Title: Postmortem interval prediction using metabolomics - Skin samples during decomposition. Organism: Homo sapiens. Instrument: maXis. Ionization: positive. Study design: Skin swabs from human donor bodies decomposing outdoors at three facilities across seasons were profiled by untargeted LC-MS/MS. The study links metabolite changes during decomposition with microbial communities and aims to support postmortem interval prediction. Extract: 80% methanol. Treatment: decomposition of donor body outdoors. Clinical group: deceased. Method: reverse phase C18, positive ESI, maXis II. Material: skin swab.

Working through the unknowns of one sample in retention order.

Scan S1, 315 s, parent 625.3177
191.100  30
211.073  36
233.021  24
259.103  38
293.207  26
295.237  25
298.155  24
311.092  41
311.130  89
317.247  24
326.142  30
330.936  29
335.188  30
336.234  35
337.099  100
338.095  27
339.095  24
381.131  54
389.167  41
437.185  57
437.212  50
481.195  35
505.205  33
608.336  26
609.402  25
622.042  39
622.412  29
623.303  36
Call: Tentative composition C30H50NaO12+.
Peaks: 211.073 = C12H12NaO2+; 259.103 = C8H19O9+; 293.207 = C16H30NaO3+; 311.130 = C19H19O4+; 335.188 = C19H27O5+; 339.095 = C12H19O11+; 389.167 = C14H29O12+; 437.212 = C21H34NaO8+

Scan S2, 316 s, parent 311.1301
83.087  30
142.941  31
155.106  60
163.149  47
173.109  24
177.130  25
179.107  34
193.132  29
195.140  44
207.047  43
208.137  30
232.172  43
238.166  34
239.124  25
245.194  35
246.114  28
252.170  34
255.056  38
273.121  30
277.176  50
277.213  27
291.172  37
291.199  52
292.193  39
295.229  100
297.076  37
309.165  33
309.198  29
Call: Fragments with one fitting formula: 163.149 C12H19+, 83.087 C6H11+.

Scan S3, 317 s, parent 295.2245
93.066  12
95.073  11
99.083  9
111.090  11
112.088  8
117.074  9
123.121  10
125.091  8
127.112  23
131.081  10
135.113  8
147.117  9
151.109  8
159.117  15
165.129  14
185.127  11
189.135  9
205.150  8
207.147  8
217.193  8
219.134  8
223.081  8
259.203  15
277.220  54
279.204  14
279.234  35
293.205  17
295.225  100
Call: Tentative composition C18H31O3+.

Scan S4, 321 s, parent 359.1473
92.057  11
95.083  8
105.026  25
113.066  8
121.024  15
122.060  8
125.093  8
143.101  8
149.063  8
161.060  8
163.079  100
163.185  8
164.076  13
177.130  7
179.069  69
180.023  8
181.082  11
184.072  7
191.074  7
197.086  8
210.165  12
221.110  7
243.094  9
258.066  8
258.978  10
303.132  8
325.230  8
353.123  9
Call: Ion formula C20H23O6+; adduct and structure open. Much of the strong signal is not assigned to this ion.

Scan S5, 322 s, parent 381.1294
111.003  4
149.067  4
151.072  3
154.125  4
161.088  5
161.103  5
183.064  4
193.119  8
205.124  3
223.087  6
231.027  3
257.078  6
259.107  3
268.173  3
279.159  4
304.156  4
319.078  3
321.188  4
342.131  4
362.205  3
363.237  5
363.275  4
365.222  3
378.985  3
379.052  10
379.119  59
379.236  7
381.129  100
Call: Ion formula C20H22NaO6+; adduct and structure open. Another ion of the same compound would help confirm this.

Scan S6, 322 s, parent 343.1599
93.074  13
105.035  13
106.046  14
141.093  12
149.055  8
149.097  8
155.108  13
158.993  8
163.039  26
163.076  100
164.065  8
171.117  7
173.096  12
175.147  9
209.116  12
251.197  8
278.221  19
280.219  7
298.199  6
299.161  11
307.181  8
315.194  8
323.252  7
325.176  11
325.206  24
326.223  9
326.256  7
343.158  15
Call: Fragments with one fitting formula: 155.108 C9H15O2+, 141.093 C8H13O2+.

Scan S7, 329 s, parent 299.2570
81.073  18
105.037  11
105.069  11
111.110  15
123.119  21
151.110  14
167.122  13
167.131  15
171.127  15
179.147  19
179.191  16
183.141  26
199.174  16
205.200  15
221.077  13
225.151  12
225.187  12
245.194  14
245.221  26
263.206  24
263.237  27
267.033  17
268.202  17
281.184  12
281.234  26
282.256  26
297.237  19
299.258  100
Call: Tentative composition C18H35O3+. Much of the strong signal is not assigned to this ion.

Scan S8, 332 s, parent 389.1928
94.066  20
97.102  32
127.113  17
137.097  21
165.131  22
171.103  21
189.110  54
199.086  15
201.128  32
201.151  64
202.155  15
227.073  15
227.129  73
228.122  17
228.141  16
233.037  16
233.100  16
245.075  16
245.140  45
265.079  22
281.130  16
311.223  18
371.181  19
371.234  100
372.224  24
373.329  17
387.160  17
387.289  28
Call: Losses from the precursor: H2O to 371.181. Fragments with one fitting formula: 127.113 C8H15O+, 97.102 C7H13+, 94.066 C6H8N+.

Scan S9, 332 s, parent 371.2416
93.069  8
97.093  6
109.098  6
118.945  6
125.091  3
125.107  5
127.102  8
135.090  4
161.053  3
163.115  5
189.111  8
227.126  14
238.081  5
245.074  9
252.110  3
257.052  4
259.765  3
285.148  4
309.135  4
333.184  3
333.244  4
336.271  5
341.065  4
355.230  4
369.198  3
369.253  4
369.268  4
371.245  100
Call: Tentative composition C20H35O6+. Another ion of the same compound would help confirm this.

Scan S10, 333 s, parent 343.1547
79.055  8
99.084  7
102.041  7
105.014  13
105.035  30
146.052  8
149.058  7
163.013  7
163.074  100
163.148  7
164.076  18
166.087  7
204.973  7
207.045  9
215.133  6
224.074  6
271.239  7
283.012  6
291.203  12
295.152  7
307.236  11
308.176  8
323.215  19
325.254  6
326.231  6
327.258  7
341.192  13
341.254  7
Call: [M+H]+ of C20H22O5; probably Di(propylene glycol) dibenzoate, CC(COCC(C)OC(=O)c1ccccc1)OC(=O)c1ccccc1 or a near isomer.
Peaks: 79.055 = C6H7+; 105.035 = C7H5O+; 163.074 = C10H11O2+; 163.148 = C12H19+
Chance of each structure for C20H22O5 [M+H]+: Di(propylene glycol) dibenzoate, CC(COCC(C)OC(=O)c1ccccc1)OC(=O)c1ccccc1, p=43%; 2-(2-benzoyloxypropoxy)propyl benzoate, CC(COC(=O)c1ccccc1)OCC(C)OC(=O)c1ccccc1, p=6%; 3-(3-benzoyloxypropoxy)propyl benzoate, O=C(OCCCOCCCOC(=O)c1ccccc1)c1ccccc1, p=5%; not listed, p=46%

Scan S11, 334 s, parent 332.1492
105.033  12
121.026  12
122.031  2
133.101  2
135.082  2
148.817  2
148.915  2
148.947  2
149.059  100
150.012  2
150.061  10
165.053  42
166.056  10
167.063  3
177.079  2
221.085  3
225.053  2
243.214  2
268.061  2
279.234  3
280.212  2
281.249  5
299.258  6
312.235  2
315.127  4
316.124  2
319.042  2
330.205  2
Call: Tentative composition C18H22NO5+. This scan alone may not settle the call.
Peaks: 105.033 = C7H5O+; 149.059 = C9H9O2+; 165.053 = C9H9O3+

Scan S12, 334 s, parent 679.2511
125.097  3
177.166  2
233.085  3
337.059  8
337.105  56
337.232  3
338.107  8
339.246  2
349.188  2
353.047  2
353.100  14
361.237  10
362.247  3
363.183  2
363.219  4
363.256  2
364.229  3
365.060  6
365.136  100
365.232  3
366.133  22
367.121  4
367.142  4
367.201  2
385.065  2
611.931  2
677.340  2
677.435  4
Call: Ion C38H40NaO10+, likely [2M+Na]+ of C19H20O5; structure open. Another ion of the same compound would help confirm this.

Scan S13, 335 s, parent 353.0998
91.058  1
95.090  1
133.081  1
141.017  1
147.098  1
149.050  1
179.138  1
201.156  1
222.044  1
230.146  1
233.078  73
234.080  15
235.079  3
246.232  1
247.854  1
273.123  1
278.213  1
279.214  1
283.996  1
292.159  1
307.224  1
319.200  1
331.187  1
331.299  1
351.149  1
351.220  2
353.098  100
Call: Ion C18H18NaO6+, likely [M+Na]+ of C18H18O6; structure open. This scan alone may not settle the call.
Chance of each structure for C18H18O6 [M+Na]+: O=C(OCCOCCOC(=O)c1ccccc1O)c1ccccc1 (in silico), p=14%; not listed, p=86%

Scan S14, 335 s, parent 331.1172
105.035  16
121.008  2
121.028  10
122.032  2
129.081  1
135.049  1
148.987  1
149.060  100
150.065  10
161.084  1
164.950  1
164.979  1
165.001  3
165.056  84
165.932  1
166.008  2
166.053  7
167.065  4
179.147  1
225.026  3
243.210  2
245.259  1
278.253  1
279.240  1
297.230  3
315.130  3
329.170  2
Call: Ion C18H19O6+, likely [M+H]+ of C18H18O6; structure open. Likely class: Benzene and substituted derivatives. This scan alone may not settle the call.
Peaks: 121.028 = C7H5O2+; 149.060 = C9H9O2+; 165.056 = C9H9O3+
Chance of each structure for C18H18O6 [M+H]+: O=C(OCCOCCOC(=O)c1ccc(O)cc1)c1ccccc1 (in silico), p=7%; O=C(OCCOCCOC(=O)c1ccccc1O)c1ccccc1 (in silico), p=4%; not listed, p=89%

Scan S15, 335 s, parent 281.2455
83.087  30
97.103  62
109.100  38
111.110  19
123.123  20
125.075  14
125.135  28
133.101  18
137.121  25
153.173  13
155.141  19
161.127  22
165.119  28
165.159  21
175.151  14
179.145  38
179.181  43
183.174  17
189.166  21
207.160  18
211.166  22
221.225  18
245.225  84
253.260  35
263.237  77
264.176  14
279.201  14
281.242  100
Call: Tentative formulas, best first: C18H33O2+ (56% of fragment height). Under C18H33O2+: main product ions: 263.237 C18H31O+, 245.225 C18H29+, 221.225 C16H29+, 183.174 C12H23O+, 179.181 C13H23+, 179.145 C12H19O+, 155.141 C10H19O+, 133.101 C10H13+, 109.100 C8H13+, 97.103 C7H13+, 83.087 C6H11+. Losses from the precursor: H2O to 263.237, 2 H2O to 245.225, C2H4O2 to 221.225.
